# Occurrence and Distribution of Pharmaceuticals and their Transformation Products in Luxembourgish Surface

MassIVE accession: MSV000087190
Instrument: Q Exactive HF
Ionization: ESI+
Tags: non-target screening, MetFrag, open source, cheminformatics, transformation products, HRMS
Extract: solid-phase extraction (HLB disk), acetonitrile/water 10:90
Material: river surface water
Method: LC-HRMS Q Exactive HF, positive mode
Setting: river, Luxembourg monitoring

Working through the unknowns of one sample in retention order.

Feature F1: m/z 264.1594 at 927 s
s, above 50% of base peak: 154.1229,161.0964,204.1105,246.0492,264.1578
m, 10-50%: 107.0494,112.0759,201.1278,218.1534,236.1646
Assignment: Neutral losses: CO to 236.1646, CH2O2 to 218.1534. Small ions: 154.1229 C9H16NO+, 112.0759 C6H10NO+, 107.0494 C7H7O+.

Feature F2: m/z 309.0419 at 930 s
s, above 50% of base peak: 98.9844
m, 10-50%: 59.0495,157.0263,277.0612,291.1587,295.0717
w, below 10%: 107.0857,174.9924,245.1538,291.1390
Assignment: Small ions: 107.0857 C8H11+, 59.0495 C3H7O+.

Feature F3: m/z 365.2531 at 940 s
s, above 50% of base peak: 59.0494 [C3H7O+],115.0756 [C6H11O2+]
m, 10-50%: 57.0338 [C3H5O+],97.0650 [C6H9O+],117.0913 [C6H13O2+],347.1840
w, below 10%: 69.0701 [C5H9+],95.0857 [C7H11+],107.0856 [C8H11+],301.1805
Assignment: C18H37O7+; most likely C18H36O7 as [M+H]+. No structure assigned.
Ranked candidates for C18H36O7 [M+H]+: CC(O)COC(C)COCC(C)OCC(C)OCC1COC(C)(C)O1 (5%) | CCC(=O)OCC(C)OCC(C)OCC(C)OCC(C)OCC(C)O (in silico) (5%) | none of these (90%)

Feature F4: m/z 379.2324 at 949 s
s, above 50% of base peak: 59.0494 [C3H7O+],131.0705 [C6H11O3+]
m, 10-50%: 103.0755 [C5H11O2+],115.0756 [C6H11O2+]
w, below 10%: 69.0700 [C5H9+],95.0857 [C7H11+],97.0649 [C6H9O+],107.0857 [C8H11+],149.0962 [C10H13O+],297.1851
Assignment: Tentative composition C18H35O8+. Another ion of the same compound would help confirm this.

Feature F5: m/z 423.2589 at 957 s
s, above 50% of base peak: 59.0494 [C3H7O+],117.0548 [C5H9O3+],207.0920
m, 10-50%: 115.0757 [C6H11O2+],192.0812
w, below 10%: 137.0963 [C9H13O+],171.0502 [C4H11O7+],235.0978,339.1599,391.2092
Assignment: Tentative composition C20H39O9+. Another ion of the same compound would help confirm this.

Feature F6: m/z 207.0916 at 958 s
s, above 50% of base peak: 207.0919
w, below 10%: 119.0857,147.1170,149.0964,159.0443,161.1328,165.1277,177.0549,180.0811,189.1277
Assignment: Tentative composition C14H11N2+. The call may need more than this one scan.

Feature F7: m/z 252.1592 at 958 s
s, above 50% of base peak: 206.1542 [C13H20NO+ (loss of CH2O2)]
m, 10-50%: 207.0919,234.1484 [C14H20NO2+ (loss of H2O)],252.1585 [precursor]
w, below 10%: 162.0917 [C10H12NO+ (loss of C4H10O2)],178.1309,180.0813,190.0654,206.0822,235.0981
Assignment: C14H22NO3+; most likely C14H21NO3 as [M+H]+. No structure assigned.

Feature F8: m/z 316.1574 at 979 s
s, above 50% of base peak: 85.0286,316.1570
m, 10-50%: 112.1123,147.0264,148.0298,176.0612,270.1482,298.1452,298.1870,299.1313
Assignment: Neutral losses: NH3 to 299.1313. Small ions: 112.1123 C7H14N+, 85.0286 C4H5O2+.

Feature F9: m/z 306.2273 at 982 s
s, above 50% of base peak: 57.0338 [C3H5O+],112.1123
m, 10-50%: 99.0806 [C6H11O+],115.0756 [C6H11O2+ (loss of C9H21NO3)],157.1228 [C9H17O2+ (loss of C6H15NO3)],206.1260,260.1641,288.1589
w, below 10%: 81.0699 [C6H9+],288.1969
Assignment: The ion is C15H32NO5+. A better scan would help confirm this.

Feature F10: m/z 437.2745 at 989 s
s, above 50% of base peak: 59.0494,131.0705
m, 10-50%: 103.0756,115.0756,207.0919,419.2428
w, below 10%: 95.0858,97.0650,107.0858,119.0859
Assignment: Candidate ion formulas, none certain: C21H41O9+ (score 0.52, explains 86%). Top candidate: [M+H]+ of C21H40O9. Assuming C21H41O9+: assigned ions: 131.0705 C6H11O3+, 119.0859 C9H11+, 115.0756 C6H11O2+, 107.0858 C8H11+, 103.0756 C5H11O2+, 97.0650 C6H9O+, 95.0858 C7H11+, 59.0494 C3H7O+.

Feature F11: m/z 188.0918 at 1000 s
s, above 50% of base peak: 84.0810 [C5H10N+ (loss of C3H4O4)],144.1022 [C7H14NO2+ (loss of CO2)]
m, 10-50%: 146.1047
w, below 10%: 128.0708 [C6H10NO2+ (loss of C2H4O2)],145.1016,146.0603,160.0758,160.0838,160.1203,173.0836
Assignment: C8H14NO4+; most likely C8H13NO4 as [M+H]+. No structure assigned.

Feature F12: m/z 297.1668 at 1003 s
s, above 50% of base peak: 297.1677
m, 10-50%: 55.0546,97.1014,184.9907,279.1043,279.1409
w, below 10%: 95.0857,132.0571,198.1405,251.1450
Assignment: Small ions: 97.1014 C7H13+, 95.0857 C7H11+, 55.0546 C4H7+.

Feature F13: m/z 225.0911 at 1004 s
s, above 50% of base peak: 105.0337 [C7H5O+ (loss of C8H8O)],147.0443 [C9H7O2+ (loss of C6H6)],225.0914 [precursor]
m, 10-50%: 183.0807 [C13H11O+ (loss of C2H2O)]
w, below 10%: 137.0091,168.9812,183.1171,197.1329,207.0808 [C15H11O+ (loss of H2O)],207.1382
Assignment: Tentatively 4-Hydroxychalcone, O=C(C=Cc1ccc(O)cc1)c1ccccc1 or a related isomer (C15H12O2, [M+H]+).
Ranked candidates for C15H12O2 [M+H]+: 4-Hydroxychalcone, O=C(C=Cc1ccc(O)cc1)c1ccccc1 (22%) | 6-(3-oxo-3-phenylprop-1-enyl)cyclohexa-2,4-dien-1-one, O=C(C=CC1C=CC=CC1=O)c1ccccc1 (5%) | none of these (73%)

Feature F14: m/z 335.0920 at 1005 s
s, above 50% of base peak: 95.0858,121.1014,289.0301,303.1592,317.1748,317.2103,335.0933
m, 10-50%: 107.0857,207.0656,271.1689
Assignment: Small ions: 121.1014 C9H13+, 107.0857 C8H11+, 95.0858 C7H11+.

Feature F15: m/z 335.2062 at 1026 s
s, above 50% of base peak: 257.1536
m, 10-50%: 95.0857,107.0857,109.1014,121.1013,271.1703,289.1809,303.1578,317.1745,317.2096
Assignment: Small ions: 121.1013 C9H13+, 109.1014 C8H13+, 107.0857 C8H11+, 95.0857 C7H11+.
